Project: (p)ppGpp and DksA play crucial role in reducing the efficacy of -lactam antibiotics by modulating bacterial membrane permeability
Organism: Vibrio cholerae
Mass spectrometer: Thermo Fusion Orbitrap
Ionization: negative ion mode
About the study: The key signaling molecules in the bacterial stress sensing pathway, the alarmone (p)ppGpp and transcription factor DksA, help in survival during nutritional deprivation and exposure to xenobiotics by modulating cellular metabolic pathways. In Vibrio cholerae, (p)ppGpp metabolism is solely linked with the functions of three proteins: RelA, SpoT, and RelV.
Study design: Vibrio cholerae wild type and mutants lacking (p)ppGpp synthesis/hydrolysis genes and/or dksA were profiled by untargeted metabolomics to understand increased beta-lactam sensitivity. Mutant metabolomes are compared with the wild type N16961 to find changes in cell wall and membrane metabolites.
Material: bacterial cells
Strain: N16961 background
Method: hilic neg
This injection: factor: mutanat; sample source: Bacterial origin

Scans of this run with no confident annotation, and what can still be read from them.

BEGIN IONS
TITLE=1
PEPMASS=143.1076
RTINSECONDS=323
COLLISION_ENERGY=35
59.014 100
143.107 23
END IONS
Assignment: C8H15O2-; most likely C8H16O2 as [M-H]-. No structure assigned. This scan alone may not settle the call.
Fragment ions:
143.107 = C8H15O2- (precursor)
59.014 = C2H3O2-
Structure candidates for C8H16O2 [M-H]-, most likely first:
Hexyl acetate, CCCCCCOC(C)=O (22%)
other (78%)

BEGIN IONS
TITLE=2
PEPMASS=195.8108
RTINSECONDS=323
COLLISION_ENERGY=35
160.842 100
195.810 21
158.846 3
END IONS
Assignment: Reads as inorganic or metal-containing ion.

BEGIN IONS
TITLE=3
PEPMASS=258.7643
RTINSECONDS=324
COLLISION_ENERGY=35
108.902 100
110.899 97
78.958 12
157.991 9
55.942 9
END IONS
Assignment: Reads as inorganic or metal-containing ion.

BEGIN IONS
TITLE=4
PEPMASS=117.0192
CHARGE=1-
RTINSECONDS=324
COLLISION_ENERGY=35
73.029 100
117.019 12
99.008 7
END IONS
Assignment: [M-H]- of C4H6O4, probably Succinic acid, O=C(O)CCC(=O)O.
Fragment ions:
117.019 = C4H5O4- (precursor)
99.008 = C4H3O3-
73.029 = C3H5O2-
Structure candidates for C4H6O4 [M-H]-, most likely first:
Succinic acid, O=C(O)CCC(=O)O (72%)
other (28%)

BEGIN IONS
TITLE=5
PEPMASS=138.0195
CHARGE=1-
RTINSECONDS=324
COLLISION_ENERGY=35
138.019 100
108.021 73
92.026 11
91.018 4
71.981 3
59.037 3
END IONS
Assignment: C6H4NO3-; most likely C6H5NO3 as [M-H]-. No structure assigned.

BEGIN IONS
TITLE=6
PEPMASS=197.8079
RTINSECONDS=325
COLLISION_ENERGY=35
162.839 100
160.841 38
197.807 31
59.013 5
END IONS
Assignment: Reads as inorganic or metal-containing ion.

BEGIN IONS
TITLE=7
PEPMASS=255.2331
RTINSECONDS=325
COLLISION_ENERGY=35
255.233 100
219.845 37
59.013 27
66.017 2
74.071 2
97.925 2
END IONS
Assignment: Tentative composition C16H31O2-.

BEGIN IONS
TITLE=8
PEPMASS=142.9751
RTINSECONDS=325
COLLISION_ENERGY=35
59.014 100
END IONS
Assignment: Tentative composition C2H4ClO5-. This ion alone may not settle the call. The spectrum may be mixed.
